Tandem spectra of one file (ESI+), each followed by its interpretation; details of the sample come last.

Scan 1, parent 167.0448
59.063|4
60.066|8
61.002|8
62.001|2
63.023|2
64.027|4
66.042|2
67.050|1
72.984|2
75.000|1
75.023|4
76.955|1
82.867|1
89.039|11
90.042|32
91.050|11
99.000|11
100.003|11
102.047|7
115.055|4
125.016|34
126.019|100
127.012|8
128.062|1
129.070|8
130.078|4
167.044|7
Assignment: Ion formula C9H9ClN+; adduct and structure open. What was isolated is the M+1 isotope of that ion. It comes off at 179 s. CE 53.

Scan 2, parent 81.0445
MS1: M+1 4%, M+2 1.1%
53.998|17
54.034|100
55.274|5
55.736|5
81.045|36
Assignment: C4H5N2+; most likely C4H4N2 as [M+H]+. No structure assigned. It comes off at 179 s. CE 53.
Peak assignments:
  54.034: C3H4N+ loss of HCN
  81.045: precursor
Candidates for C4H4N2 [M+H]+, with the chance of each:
  Pyrimidine, c1cncnc1 29%
  Pyridazine, c1ccnnc1 7%
  Pyrazine, c1cnccn1 7%
  none of these 57%

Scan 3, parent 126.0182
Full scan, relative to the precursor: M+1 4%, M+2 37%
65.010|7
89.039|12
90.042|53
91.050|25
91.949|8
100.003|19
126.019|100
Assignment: Ion formula C7H6Cl+; adduct and structure open. What was isolated is the M+1 isotope of that ion. It comes off at 179 s. CE 53.

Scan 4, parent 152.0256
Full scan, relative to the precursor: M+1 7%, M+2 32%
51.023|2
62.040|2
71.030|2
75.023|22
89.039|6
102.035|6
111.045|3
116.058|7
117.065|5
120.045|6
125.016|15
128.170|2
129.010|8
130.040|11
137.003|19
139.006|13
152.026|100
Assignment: Neutral losses: HCN to 125.016. Candidate ion formulas, none certain: C8H7ClN+ (46% of fragment height). Under C8H7ClN+: main product ions: 125.016 C7H6Cl+, 102.035 C7H4N+, 89.039 C7H5+, 51.023 C4H3+. It comes off at 179 s. CE 53.

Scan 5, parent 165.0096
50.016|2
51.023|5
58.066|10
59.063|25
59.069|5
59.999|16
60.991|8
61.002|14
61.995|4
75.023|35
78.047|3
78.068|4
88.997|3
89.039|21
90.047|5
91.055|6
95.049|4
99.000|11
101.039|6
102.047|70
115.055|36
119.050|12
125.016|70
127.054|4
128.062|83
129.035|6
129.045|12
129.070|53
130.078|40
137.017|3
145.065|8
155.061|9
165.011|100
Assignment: Ion formula probably C9H6ClO+. The call may need more than this one scan. The spectrum may be mixed. It comes off at 179 s. CE 53.

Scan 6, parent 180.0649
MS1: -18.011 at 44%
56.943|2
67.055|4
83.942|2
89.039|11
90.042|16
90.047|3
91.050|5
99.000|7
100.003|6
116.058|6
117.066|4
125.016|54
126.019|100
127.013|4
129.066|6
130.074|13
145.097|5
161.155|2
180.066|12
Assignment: Ion formula C11H12Cl+; adduct and structure open. What was isolated is the M+1 isotope of that ion. It comes off at 180 s. CE 53.

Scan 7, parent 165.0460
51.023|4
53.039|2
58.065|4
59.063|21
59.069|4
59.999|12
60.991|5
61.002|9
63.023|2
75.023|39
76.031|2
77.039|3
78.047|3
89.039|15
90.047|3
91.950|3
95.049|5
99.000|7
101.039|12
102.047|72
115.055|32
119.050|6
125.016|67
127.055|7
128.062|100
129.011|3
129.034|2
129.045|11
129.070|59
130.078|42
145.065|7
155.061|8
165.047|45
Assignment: Ion formula C10H10Cl+; adduct and structure open. The spectrum may be mixed. It comes off at 182 s. CE 53.
Peak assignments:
  51.023: C4H3+
  89.039: C7H5+ loss of C3H5Cl
  99.000: C5H4Cl+ loss of C5H6
  101.039: C8H5+ loss of C2H5Cl
  102.047: C8H6+•
  115.055: C9H7+ loss of CH3Cl
  125.016: C7H6Cl+ loss of C3H4
  129.070: C10H9+ loss of HCl
  130.078: C10H10+•
  165.047: precursor
Candidates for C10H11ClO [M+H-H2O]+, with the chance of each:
  1-(4-chlorophenyl)cyclobutan-1-ol, OC1(c2ccc(Cl)cc2)CCC1 15%
  1-(2-chlorophenyl)cyclobutan-1-ol, OC1(c2ccccc2Cl)CCC1 5%
  none of these 80%

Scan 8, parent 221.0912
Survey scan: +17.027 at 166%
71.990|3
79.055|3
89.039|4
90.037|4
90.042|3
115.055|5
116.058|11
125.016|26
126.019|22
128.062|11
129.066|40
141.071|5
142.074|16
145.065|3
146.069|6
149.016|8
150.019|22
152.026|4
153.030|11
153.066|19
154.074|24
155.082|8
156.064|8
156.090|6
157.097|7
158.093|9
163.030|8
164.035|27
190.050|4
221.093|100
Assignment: Ion formula probably C13H15ClN+. What was isolated is the M+1 isotope of that ion. It comes off at 182 s. CE 53.

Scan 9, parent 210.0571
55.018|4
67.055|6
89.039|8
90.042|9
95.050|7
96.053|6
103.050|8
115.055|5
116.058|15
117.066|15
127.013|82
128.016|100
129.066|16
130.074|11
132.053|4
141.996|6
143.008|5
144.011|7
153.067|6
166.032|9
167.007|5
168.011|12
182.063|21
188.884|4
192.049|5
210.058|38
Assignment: Probably not a sample metabolite as such: iron adduct ion, FeC9H16NO+. This scan alone may not settle the call. It comes off at 182 s. CE 53.

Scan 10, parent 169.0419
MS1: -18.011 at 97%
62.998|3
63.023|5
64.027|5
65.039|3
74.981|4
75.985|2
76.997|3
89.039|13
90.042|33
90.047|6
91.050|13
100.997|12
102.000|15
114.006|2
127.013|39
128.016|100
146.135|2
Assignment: Unknown. It comes off at 182 s. CE 53.

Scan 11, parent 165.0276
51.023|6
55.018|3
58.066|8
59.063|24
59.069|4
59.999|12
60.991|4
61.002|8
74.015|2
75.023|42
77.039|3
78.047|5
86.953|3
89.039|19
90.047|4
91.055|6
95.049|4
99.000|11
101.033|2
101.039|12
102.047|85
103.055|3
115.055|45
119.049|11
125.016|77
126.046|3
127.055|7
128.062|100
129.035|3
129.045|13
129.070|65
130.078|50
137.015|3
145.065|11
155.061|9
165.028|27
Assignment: No annotation. The spectrum may be mixed. It comes off at 183 s. CE 53.

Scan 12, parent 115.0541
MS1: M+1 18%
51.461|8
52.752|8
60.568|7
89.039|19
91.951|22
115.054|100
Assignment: Ion formula probably C9H7+. This scan alone may not settle the call. It comes off at 183 s. CE 53.

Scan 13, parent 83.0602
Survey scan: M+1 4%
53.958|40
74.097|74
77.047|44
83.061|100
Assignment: Ion formula probably C4H7N2+. Much of the strong signal is not assigned to this ion. It comes off at 185 s. CE 53.

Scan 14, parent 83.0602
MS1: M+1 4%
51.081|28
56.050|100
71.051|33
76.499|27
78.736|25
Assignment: C4H7N2+; most likely C4H6N2 as [M+H]+. No structure assigned. Much of the strong signal is not assigned to this ion. It comes off at 185 s. CE 53.

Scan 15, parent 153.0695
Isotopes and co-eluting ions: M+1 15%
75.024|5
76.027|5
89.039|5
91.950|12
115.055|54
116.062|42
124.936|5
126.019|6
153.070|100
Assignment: Ion formula C12H9+; adduct and structure open. It comes off at 186 s. CE 53.

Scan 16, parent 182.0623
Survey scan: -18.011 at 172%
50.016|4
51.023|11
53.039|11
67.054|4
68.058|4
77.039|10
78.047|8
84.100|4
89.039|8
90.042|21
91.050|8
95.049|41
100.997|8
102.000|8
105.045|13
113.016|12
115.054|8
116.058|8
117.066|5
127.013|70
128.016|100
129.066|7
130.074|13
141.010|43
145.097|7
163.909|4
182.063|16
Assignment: Unknown. It comes off at 186 s. CE 53.

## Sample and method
Organism: Rattus norvegicus
Acquired on: Thermo Q Exactive Orbitrap
Preparation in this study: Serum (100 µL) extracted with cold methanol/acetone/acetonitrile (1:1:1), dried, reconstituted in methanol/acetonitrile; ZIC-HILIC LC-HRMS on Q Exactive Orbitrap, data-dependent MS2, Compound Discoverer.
Material: serum
Treatment: fluoxetine
Dose: 15 mg/kg/day
Time: 3 weeks treatment
Health: control (group housed)
Data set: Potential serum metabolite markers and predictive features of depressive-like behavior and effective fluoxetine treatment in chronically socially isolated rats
